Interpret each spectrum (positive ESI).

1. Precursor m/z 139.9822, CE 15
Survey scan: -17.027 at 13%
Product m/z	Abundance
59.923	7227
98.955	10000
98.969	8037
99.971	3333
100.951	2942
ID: Likely inorganic or metal-containing ion. This scan alone may not settle the call. Retention time: 9.7 min.

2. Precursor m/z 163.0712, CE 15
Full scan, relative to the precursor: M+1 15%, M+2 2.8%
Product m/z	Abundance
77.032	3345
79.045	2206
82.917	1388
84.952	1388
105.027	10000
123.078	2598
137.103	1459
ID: Ranked ion formulas (unconfirmed): C5H11N2O4+ (43% of fragment height). Retention time: 9.5 min.

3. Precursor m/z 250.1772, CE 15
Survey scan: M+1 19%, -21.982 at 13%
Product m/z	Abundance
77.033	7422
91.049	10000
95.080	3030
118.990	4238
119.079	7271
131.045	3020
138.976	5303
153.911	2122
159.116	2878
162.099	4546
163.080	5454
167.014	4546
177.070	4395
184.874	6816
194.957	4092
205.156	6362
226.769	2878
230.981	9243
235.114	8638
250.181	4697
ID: Losses from the precursor: CH3NO to 205.156. Retention time: 9.7 min.

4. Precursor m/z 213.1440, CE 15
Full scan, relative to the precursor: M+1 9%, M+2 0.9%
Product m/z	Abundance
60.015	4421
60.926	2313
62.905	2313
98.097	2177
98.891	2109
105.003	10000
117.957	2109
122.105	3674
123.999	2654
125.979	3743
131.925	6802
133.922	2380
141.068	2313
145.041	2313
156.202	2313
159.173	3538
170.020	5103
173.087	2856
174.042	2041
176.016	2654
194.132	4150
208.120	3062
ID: Unassigned. Retention time: 9.4 min.

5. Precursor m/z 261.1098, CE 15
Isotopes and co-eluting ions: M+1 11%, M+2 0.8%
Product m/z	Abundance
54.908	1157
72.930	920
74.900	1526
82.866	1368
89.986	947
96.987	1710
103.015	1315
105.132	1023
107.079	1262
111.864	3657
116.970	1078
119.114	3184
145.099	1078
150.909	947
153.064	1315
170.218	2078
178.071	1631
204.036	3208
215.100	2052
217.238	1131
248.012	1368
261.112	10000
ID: Unassigned. Retention time: 9.6 min.

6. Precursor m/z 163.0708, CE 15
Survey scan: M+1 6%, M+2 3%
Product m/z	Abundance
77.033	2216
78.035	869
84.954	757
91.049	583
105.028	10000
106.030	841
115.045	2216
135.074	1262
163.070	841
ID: Ranked ion formulas (unconfirmed): C5H11N2O4+ (61% of fragment height). The first would be C5H10N2O4 as [M+H]+. If C5H11N2O4+: fragment formulas: 135.074 C4H11N2O3+, 105.028 C2H5N2O3+, 91.049 C2H7N2O2+. Retention time: 9.4 min.

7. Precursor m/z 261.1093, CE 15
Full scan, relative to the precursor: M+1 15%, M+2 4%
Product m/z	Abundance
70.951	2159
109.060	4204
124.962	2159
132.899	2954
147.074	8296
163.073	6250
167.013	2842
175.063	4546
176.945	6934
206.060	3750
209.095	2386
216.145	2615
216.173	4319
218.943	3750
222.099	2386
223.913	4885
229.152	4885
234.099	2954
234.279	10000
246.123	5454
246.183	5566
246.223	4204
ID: Losses from the precursor: HCN to 234.099. Retention time: 9.7 min.

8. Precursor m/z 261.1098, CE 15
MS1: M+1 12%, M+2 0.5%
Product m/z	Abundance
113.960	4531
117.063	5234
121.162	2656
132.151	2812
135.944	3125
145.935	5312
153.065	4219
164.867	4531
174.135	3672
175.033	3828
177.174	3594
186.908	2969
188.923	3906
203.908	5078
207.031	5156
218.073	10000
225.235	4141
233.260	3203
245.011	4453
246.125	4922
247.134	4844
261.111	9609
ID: No annotation. Retention time: 9.6 min.

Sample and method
Mass spectrometer: Waters SYNAPT G2-S
